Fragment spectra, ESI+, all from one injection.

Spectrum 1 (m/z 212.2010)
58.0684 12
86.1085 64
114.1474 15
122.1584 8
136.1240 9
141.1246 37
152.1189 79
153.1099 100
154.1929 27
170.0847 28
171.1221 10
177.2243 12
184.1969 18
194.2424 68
Ion formula probably C13H26NO+. Much of the strong signal is not assigned to this ion. Eluted at 76.5 min.

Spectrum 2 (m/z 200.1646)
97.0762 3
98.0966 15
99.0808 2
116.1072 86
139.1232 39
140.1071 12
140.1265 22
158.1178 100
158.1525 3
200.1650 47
C11H22NO2+; most likely C11H21NO2 as [M+H]+. No structure assigned. Eluted at 77.9 min.
Peak assignments: 200.1650 C11H22NO2+ (precursor); 158.1178 C8H16NO2+; 140.1071 C8H14NO+; 116.1072 C6H14NO+; 98.0966 C6H12N+

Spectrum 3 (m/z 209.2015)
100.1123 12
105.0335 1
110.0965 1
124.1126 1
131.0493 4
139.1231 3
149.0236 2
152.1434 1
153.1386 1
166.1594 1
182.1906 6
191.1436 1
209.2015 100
C13H25N2+; most likely C13H24N2 as [M+H]+. No structure assigned. Eluted at 78.4 min.
Peak assignments: 209.2015 C13H25N2+ (precursor); 182.1906 C12H24N+; 166.1594 C11H20N+; 153.1386 C9H17N2+; 152.1434 C10H18N+; 139.1231 C8H15N2+; 124.1126 C8H14N+; 110.0965 C7H12N+; 100.1123 C6H14N+

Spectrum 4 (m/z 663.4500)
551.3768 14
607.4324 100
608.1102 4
Composition C42H64O4P+; not identified further. This scan alone may not settle the call. Eluted at 76.8 min.

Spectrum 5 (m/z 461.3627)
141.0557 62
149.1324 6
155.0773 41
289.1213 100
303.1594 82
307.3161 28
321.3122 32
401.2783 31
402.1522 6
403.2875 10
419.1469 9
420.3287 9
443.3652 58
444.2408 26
Ion formula probably C29H49O4+. This scan alone may not settle the call. Much of the strong signal is not assigned to this ion. Eluted at 77.6 min.

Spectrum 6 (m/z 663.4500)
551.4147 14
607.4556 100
Composition C42H64O4P+; not identified further. This scan alone may not settle the call. Much of the strong signal is not assigned to this ion. Eluted at 75.9 min.

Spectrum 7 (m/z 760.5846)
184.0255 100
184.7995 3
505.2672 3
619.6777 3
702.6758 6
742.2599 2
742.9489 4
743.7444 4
Ion formula probably C42H83NO8P+. This scan alone may not settle the call. Eluted at 76.6 min.

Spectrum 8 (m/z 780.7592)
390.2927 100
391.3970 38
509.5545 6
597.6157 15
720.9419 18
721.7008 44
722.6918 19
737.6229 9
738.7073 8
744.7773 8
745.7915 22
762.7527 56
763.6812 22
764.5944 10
Ion formula probably C53H98NO2+. Eluted at 75.8 min.

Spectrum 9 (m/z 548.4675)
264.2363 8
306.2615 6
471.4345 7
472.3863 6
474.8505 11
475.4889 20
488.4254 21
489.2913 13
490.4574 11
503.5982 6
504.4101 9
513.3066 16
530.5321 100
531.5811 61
Ion formula probably C34H62NO4+. This scan alone may not settle the call. Eluted at 77.2 min.

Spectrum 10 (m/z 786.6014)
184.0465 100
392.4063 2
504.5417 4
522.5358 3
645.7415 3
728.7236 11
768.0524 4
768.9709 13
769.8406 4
Ion formula probably C44H85NO8P+. Eluted at 75.6 min.

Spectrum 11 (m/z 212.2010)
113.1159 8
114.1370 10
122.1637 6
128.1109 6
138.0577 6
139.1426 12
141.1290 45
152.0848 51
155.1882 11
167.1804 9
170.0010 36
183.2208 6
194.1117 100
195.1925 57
Ion formula probably C13H26NO+. Much of the strong signal is not assigned to this ion. Eluted at 77.6 min.

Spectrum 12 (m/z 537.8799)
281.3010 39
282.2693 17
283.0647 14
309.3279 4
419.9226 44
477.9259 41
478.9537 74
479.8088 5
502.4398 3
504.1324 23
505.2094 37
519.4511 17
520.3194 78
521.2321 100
Reads as inorganic or metal-containing ion. This scan alone may not settle the call. Eluted at 78.1 min.

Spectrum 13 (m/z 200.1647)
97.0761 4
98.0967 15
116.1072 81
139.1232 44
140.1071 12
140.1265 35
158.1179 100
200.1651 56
C11H22NO2+; most likely C11H21NO2 as [M+H]+. No structure assigned. Eluted at 76.8 min.
Peak assignments: 200.1651 C11H22NO2+ (precursor); 158.1179 C8H16NO2+; 140.1071 C8H14NO+; 116.1072 C6H14NO+; 98.0967 C6H12N+

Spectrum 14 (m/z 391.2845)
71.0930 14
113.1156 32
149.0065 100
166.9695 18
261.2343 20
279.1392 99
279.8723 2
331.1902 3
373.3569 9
Ion formula probably C24H39O4+. This scan alone may not settle the call. Much of the strong signal is not assigned to this ion. Eluted at 77.1 min.

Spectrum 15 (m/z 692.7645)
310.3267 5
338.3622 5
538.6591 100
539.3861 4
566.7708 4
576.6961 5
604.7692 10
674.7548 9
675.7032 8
Reads as inorganic or metal-containing ion. This scan alone may not settle the call. Eluted at 76.5 min.

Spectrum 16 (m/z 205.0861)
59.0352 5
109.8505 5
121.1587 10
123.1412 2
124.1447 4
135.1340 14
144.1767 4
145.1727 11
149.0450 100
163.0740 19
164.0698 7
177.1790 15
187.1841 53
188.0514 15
Ion formula probably C12H13O3+. This scan alone may not settle the call. Much of the strong signal is not assigned to this ion. Eluted at 78.0 min.

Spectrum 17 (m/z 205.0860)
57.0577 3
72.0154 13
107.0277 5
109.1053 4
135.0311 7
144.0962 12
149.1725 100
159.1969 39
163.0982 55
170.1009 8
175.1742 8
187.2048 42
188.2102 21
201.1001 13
Ion formula probably C12H13O3+. This scan alone may not settle the call. Much of the strong signal is not assigned to this ion. Eluted at 76.9 min.

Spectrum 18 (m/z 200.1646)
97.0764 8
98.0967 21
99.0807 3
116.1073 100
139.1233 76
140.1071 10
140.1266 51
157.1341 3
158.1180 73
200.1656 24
C11H22NO2+; most likely C11H21NO2 as [M+H]+. No structure assigned. Eluted at 75.7 min.
Peak assignments: 200.1656 C11H22NO2+ (precursor); 158.1180 C8H16NO2+; 140.1071 C8H14NO+; 116.1073 C6H14NO+; 98.0967 C6H12N+

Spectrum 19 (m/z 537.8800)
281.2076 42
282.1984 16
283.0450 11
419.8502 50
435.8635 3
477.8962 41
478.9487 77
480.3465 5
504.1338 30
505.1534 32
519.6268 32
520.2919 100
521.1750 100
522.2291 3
Reads as inorganic or metal-containing ion. This scan alone may not settle the call. Eluted at 76.0 min.

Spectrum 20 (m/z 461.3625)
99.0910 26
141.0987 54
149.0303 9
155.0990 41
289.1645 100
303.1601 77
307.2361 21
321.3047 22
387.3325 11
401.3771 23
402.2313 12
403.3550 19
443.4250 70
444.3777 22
Composition C29H49O4+; not identified further. This scan alone may not settle the call. Much of the strong signal is not assigned to this ion. Eluted at 76.6 min.

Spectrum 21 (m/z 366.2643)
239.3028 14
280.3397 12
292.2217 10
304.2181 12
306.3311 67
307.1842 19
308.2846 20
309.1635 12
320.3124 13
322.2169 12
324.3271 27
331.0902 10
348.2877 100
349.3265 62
Ion formula probably C21H36NO4+. This scan alone may not settle the call. Much of the strong signal is not assigned to this ion. Eluted at 78.0 min.

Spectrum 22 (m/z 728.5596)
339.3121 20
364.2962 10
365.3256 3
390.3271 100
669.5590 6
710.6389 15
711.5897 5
C41H79NO7P+; most likely C41H78NO7P as [M+H]+. No structure assigned. Likely class: Glycerophospholipids. This scan alone may not settle the call. Eluted at 78.5 min.
Peak assignments: 669.5590 C40H78O5P+; 364.2962 C19H43NO3P+

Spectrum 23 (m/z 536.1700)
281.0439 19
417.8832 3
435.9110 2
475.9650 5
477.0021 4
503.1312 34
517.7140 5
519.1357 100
Reads as siloxane background ion. This scan alone may not settle the call. Eluted at 76.3 min.

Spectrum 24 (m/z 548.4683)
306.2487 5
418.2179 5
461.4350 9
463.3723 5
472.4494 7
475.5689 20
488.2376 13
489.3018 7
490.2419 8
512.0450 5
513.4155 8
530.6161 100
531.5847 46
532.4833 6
Ion formula probably C34H62NO4+. This scan alone may not settle the call. Much of the strong signal is not assigned to this ion. Eluted at 76.2 min.

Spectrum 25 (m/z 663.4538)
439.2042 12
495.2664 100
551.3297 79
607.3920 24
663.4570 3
[M+H]+ of C42H63O4P, probably Tris(2,4-di-tert-butylphenyl)phosphate, CC(C)(C)c1ccc(OP(=O)(Oc2ccc(C(C)(C)C)cc2C(C)(C)C)Oc2ccc(C(C)(C)C)cc2C(C)(C)C)c(C(C)(C)C)c1. Eluted at 77.9 min.
Chance of each structure for C42H63O4P [M+H]+: Tris(2,4-di-tert-butylphenyl)phosphate, CC(C)(C)c1ccc(OP(=O)(Oc2ccc(C(C)(C)C)cc2C(C)(C)C)Oc2ccc(C(C)(C)C)cc2C(C)(C)C)c(C(C)(C)C)c1: 0.80; tris(3,5-ditert-butylphenyl) phosphate, CC(C)(C)c1cc(OP(=O)(Oc2cc(C(C)(C)C)cc(C(C)(C)C)c2)Oc2cc(C(C)(C)C)cc(C(C)(C)C)c2)cc(C(C)(C)C)c1: 0.04; something else: 0.16
Peak assignments: 663.4570 C42H64O4P+ (precursor); 607.3920 C38H56O4P+; 551.3297 C34H48O4P+; 495.2664 C30H40O4P+; 439.2042 C26H32O4P+

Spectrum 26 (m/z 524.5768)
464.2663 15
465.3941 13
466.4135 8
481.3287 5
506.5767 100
Ion formula probably C35H74NO+. Eluted at 77.6 min.

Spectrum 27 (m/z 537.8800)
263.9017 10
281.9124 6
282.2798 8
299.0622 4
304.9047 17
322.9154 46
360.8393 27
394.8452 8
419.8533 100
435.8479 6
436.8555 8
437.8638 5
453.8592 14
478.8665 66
Reads as inorganic or metal-containing ion. Eluted at 77.1 min.

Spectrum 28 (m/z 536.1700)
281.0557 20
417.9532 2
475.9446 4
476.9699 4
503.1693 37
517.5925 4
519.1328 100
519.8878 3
Reads as siloxane background ion. This scan alone may not settle the call. Eluted at 77.4 min.

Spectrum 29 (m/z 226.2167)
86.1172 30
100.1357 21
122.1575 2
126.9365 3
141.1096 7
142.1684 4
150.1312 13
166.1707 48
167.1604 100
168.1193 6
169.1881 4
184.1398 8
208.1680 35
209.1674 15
Ion formula probably C14H28NO+. This scan alone may not settle the call. Much of the strong signal is not assigned to this ion. Eluted at 77.4 min.

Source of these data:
Organism: Homo sapiens
Mass spectrometer: LTQ Orbitrap Velos
Preparation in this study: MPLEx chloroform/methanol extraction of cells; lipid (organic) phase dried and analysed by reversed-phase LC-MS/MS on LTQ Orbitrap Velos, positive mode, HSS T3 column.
Treatment: icMERS-CoV infection
Time: 48 h
Extract: MPLEx chloroform/methanol, lipid phase
Method: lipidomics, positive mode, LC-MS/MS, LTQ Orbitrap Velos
Material: primary human airway epithelial cells
Title: Primary human airway epithelial cells lipidome response to an icMERS coronavirus
MassIVE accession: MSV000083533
